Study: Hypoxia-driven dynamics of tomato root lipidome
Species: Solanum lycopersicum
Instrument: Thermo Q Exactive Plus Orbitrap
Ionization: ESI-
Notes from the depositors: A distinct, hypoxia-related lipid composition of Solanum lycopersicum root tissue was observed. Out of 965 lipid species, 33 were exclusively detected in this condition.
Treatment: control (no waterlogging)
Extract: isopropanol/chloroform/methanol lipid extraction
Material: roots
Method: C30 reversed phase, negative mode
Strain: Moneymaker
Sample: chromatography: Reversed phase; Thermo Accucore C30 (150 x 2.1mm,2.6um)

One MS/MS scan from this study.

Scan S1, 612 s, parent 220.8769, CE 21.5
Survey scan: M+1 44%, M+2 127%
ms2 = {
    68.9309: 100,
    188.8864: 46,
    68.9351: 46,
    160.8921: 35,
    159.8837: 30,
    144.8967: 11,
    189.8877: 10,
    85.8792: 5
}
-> Reads as inorganic or metal-containing ion. Estimated probability 0.80.
